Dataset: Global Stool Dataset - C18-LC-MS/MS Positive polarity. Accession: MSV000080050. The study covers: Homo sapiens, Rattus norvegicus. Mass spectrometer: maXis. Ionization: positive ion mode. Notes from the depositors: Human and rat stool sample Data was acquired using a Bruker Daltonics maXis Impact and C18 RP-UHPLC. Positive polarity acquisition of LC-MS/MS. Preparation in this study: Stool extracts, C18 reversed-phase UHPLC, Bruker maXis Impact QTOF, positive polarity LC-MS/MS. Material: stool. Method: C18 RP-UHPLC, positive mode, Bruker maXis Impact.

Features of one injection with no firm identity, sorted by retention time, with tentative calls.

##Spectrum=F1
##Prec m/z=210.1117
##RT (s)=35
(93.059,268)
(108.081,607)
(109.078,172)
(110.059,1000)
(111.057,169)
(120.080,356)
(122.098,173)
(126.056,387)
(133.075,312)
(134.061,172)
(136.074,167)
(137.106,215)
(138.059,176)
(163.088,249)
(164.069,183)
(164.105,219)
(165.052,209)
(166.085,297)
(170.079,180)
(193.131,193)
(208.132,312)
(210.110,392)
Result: C11H16NO3+; most likely C11H15NO3 as [M+H]+. No structure assigned.

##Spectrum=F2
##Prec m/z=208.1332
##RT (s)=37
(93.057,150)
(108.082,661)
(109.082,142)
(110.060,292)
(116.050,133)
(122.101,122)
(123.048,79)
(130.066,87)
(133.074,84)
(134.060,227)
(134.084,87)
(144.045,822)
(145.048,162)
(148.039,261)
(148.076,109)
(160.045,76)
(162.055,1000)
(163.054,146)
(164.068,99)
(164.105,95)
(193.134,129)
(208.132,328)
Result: Ion formula C12H18NO2+; adduct and structure open. Much of the strong signal is not assigned to this ion.

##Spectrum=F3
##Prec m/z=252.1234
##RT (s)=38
(101.063,144)
(106.066,90) C7H8N+
(110.069,73)
(132.082,97)
(135.092,111)
(137.045,294)
(137.109,72)
(138.051,72)
(148.076,83) C9H10NO+
(150.055,98) C8H8NO2+
(150.092,114) C9H12NO+
(151.092,72)
(152.070,1000) C8H10NO2+
(153.074,121)
(153.104,118)
(162.090,77) C10H12NO+ (C3H6O3 lost)
(166.085,148) C9H12NO2+ (C4H6O2 lost)
(176.071,71) C10H10NO2+ (C3H8O2 lost)
(190.087,78) C11H12NO2+ (C2H6O2 lost)
(233.128,75)
(250.142,75)
(252.124,280) precursor
Result: C13H18NO4+; most likely C13H17NO4 as [M+H]+. No structure assigned.
Ranked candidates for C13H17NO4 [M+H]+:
- Boc-Phg-OH, CC(C)(C)OC(=O)NC(C(=O)O)c1ccccc1 (0.11)
- other (0.89)

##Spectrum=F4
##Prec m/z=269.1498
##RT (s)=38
(109.075,280) C6H9N2+
(110.070,220)
(120.079,184) C8H10N+
(123.054,187) C6H7N2O+
(136.077,271)
(137.047,256)
(138.056,183)
(138.095,179)
(139.086,187) C7H11N2O+
(140.079,216)
(141.105,161)
(152.058,346)
(164.069,168)
(166.086,198) C9H12NO2+
(167.118,191) C9H15N2O+
(168.068,345)
(169.098,867) C8H13N2O2+
(179.153,338) C11H19N2+ (C2H2O4 lost)
(190.090,165)
(207.114,244)
(267.139,280)
(269.149,1000) precursor
Result: Best ion formula, uncertain: C13H21N2O4+. This ion alone may not settle the call.

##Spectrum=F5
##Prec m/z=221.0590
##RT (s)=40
(103.054,102) C8H7+
(107.061,307) C6H7N2+
(108.069,568)
(120.080,290) C8H10N+
(122.097,229)
(123.093,121)
(132.046,81)
(134.061,112)
(134.097,88)
(137.110,127)
(145.074,96) C9H9N2+ (CHClN2 lost)
(148.071,79)
(158.068,76)
(159.080,94)
(160.081,84)
(169.064,127)
(178.095,117)
(185.082,653) C10H9N4+ (HCl lost)
(186.088,1000)
(187.092,134)
(204.101,118)
(221.059,132) precursor
Result: C10H10ClN4+; most likely C10H9ClN4 as [M+H]+. No structure assigned.

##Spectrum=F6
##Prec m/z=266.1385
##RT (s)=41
(101.061,122) C5H9O2+
(110.071,81)
(120.081,169) C8H10N+
(121.082,92)
(123.090,123)
(124.076,84) C7H10NO+
(134.090,93)
(146.059,79) C9H8NO+
(148.076,205) C9H10NO+
(149.073,101)
(164.071,103) C9H10NO2+
(165.101,858)
(166.086,1000) C9H12NO2+
(167.087,188)
(168.066,150) C8H10NO3+ (C6H10O lost)
(186.089,93) C12H12NO+ (C2H8O3 lost)
(207.086,76)
(249.127,100)
(250.102,93)
(264.099,101)
(264.127,120)
(266.140,279) precursor
Result: Best ion formula, uncertain: C14H20NO4+.

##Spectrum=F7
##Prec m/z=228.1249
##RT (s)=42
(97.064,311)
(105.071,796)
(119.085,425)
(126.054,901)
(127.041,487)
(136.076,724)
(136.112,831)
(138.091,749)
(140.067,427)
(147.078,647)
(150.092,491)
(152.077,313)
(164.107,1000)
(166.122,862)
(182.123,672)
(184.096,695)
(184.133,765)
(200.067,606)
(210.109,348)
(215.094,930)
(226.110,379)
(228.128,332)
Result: Best ion formula, uncertain: C11H18NO4+. This scan alone may not settle the call.

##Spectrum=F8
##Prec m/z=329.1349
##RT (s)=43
(129.102,471) C6H13N2O+
(132.080,507) C9H10N+
(136.074,357)
(154.101,439)
(160.075,910) C10H10NO+
(178.085,909) C10H12NO2+
(182.088,411)
(196.097,846) C10H14NO3+
(197.131,448)
(201.085,346) C8H13N2O4+
(206.083,380)
(209.094,628)
(222.067,350)
(224.091,946) C11H14NO4+
(225.125,345) C11H17N2O3+
(227.106,593)
(233.092,395) C12H13N2O3+ (C2H8O4 lost)
(240.086,514) C11H14NO5+ (C3H7NO2 lost)
(249.120,366)
(293.114,693) C14H17N2O5+ (2 H2O lost)
(311.123,602) C14H19N2O6+ (H2O lost)
(327.189,1000)
Result: Best ion formula, uncertain: C14H21N2O7+. This scan alone may not settle the call.

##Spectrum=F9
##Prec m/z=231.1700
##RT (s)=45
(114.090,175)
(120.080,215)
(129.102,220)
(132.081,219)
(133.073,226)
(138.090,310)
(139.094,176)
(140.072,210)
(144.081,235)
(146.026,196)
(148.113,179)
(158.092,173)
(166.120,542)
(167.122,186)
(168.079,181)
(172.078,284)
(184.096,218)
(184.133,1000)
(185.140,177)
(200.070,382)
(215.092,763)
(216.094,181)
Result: Best ion formula, uncertain: C11H23N2O3+. This scan alone may not settle the call. Much of the strong signal is not assigned to this ion.

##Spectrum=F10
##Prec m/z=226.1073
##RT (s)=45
(91.054,186) C7H7+
(103.054,230) C8H7+
(105.070,172) C8H9+
(119.087,250)
(122.073,147)
(125.068,157)
(126.055,1000) C6H8NO2+
(127.043,247)
(132.079,246) C9H10N+ (C2H6O4 lost)
(135.101,140)
(136.077,232)
(137.077,138)
(146.062,150)
(146.092,142)
(151.072,133)
(164.107,476) C10H14NO+ (CH2O3 lost)
(166.090,167)
(180.099,147)
(182.117,716) C10H16NO2+ (CO2 lost)
(190.098,141)
(207.114,134)
(226.108,525) precursor
Result: C11H16NO4+; most likely C11H15NO4 as [M+H]+. No structure assigned.

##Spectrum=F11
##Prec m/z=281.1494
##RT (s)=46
(91.054,159) C7H7+
(110.068,94)
(119.049,247) C8H7O+
(120.083,157)
(122.057,123)
(134.096,132) C9H12N+
(135.093,89)
(136.075,1000) C8H10NO+
(137.077,93)
(163.128,98)
(164.069,127) C9H10NO2+
(178.086,97) C10H12NO2+
(179.085,101)
(181.094,104)
(182.080,90) C9H12NO3+ (C5H9NO lost)
(182.118,109) C10H16NO2+ (C4H5NO2 lost)
(183.114,170) C9H15N2O2+ (C5H6O2 lost)
(196.096,89) C10H14NO3+ (C4H7NO lost)
(200.070,148) C12H10NO2+ (C2H11NO2 lost)
(234.114,94)
(279.136,144)
(281.150,180) precursor
Result: C14H21N2O4+; most likely C14H20N2O4 as [M+H]+. No structure assigned.

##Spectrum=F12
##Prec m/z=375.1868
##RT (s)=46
(98.060,83) C5H8NO+
(112.054,79)
(114.068,77)
(120.083,90)
(130.051,128) C5H8NO3+
(132.075,93) C4H10N3O2+
(134.058,77)
(146.091,178) C5H12N3O2+
(147.075,91) C5H11N2O3+
(181.059,78) C8H9N2O3+
(184.100,78)
(195.076,77) C9H11N2O3+
(196.100,89)
(201.124,170) C9H17N2O3+
(212.097,83)
(215.139,77) C10H19N2O3+
(241.124,82)
(243.135,85)
(258.107,88) C10H16N3O5+
(276.124,86)
(373.199,196)
(375.187,1000) precursor
Result: C15H27N4O7+; most likely C15H26N4O7 as [M+H]+. No structure assigned. This scan alone may not settle the call.
Ranked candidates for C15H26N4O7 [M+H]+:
- Asn-Glu-Leu, CC(C)CC(NC(=O)C(CCC(=O)O)NC(=O)C(N)CC(N)=O)C(=O)O (0.11)
- Asn-Glu-Ile, CCC(C)C(NC(=O)C(CCC(=O)O)NC(=O)C(N)CC(N)=O)C(=O)O (0.07)
- other (0.82)

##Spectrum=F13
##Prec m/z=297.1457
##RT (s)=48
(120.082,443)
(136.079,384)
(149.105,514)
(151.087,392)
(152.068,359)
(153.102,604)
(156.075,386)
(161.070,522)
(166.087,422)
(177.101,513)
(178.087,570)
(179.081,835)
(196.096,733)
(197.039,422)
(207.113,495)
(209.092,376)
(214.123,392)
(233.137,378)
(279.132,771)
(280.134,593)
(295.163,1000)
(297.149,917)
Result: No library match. Formula: undetermined. Losses from the precursor: C6H10O4 to 151.087. By mass alone: 120.082 C8H10N+.

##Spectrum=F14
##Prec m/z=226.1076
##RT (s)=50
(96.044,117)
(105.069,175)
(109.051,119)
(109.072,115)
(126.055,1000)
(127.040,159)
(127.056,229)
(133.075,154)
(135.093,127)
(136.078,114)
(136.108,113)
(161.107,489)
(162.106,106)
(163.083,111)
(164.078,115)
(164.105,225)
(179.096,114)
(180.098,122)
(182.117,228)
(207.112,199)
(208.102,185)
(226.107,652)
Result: C11H16NO4+; most likely C11H15NO4 as [M+H]+. No structure assigned.

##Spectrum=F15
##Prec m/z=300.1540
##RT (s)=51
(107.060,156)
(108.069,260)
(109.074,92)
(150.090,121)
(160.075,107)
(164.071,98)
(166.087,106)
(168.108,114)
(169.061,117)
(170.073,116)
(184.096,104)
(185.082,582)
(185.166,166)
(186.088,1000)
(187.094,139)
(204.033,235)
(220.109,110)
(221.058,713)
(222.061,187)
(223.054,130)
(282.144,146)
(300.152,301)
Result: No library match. Formula: undetermined. Losses from the precursor: H2O to 282.144.

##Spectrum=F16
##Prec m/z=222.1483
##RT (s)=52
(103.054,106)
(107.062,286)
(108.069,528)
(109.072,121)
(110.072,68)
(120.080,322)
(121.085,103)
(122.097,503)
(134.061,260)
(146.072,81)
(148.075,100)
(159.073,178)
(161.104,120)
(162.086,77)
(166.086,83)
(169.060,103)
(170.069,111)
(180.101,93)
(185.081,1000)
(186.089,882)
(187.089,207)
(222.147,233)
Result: Best ion formula, uncertain: C13H20NO2+. This spectrum alone may not be enough to confirm it. Much of the strong signal is not assigned to this ion.

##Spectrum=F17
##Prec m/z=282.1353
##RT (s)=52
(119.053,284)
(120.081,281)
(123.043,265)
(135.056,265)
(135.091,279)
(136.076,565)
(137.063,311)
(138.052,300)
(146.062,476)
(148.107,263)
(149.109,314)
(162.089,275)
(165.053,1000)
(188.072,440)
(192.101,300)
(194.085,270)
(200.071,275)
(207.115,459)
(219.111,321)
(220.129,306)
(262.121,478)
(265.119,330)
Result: Best ion formula, uncertain: C14H20NO5+. This scan alone may not settle the call.

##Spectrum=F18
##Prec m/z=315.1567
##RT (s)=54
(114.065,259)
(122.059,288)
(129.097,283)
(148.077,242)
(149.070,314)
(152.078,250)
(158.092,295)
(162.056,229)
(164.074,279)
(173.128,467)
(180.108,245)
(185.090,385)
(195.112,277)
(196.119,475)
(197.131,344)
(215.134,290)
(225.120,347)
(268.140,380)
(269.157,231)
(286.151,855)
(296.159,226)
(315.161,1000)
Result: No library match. Formula: undetermined. By mass alone: 114.065 C4H8N3O+.

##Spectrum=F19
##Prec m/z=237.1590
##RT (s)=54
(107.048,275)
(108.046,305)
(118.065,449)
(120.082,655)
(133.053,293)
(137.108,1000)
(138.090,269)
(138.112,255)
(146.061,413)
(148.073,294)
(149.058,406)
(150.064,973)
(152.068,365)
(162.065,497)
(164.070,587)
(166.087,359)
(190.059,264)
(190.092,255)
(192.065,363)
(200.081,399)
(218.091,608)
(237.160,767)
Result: Best ion formula, uncertain: C13H21N2O2+. This scan alone may not settle the call. Much of the strong signal is not assigned to this ion.

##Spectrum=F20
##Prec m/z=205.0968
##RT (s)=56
(115.055,262) C9H7+ (C2H6N2O2 lost)
(116.050,136) C8H6N+ (C3H7NO2 lost)
(117.060,174)
(118.065,664) C8H8N+ (C3H5NO2 lost)
(119.068,103)
(130.065,155) C9H8N+ (C2H5NO2 lost)
(132.046,84)
(132.081,211) C9H10N+ (C2H3NO2 lost)
(134.061,85) C8H8NO+ (C3H5NO lost)
(142.065,151) C10H8N+ (CH5NO2 lost)
(143.073,432)
(144.044,863) C9H6NO+ (C2H7NO lost)
(144.079,350) C10H10N+ (CH3NO2 lost)
(146.060,626) C9H8NO+ (C2H5NO lost)
(147.062,115)
(148.041,173)
(159.089,131)
(160.041,88)
(160.073,71)
(162.055,1000) C9H8NO2+ (C2H5N lost)
(170.060,151) C11H8NO+ (H2O + NH3 lost)
(188.068,95)
Result: [M+H]+ of C11H12N2O2; best candidate, uncertain: Tryptophan, NC(Cc1c[nH]c2ccccc12)C(=O)O.
Ranked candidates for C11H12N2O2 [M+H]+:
- Tryptophan, NC(Cc1c[nH]c2ccccc12)C(=O)O (0.66)
- other (0.34)

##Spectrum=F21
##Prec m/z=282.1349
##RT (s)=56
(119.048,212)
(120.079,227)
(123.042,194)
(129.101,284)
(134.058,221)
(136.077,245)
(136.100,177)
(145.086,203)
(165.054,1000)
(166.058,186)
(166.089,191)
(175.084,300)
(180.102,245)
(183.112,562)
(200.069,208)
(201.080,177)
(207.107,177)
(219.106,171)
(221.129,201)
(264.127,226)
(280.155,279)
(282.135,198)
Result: Best ion formula, uncertain: C14H20NO5+. This scan alone may not settle the call.

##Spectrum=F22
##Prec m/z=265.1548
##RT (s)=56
(96.046,40)
(101.060,85) C5H9O2+
(107.049,38)
(110.071,46)
(118.067,59)
(120.082,83)
(123.058,48)
(123.091,214) C7H11N2+
(124.066,40)
(129.068,44)
(146.098,39)
(147.092,93) C9H11N2+
(148.076,75) C9H10NO+
(152.071,93) C8H10NO2+
(162.089,42)
(165.102,1000) C9H13N2O+
(166.087,467) C9H12NO2+ (C5H9NO lost)
(167.086,81) C13H11+ (CH10N2O3 lost)
(218.118,40)
(220.061,64)
(263.138,50)
(265.155,618) precursor
Result: Best ion formula, uncertain: C14H21N2O3+.
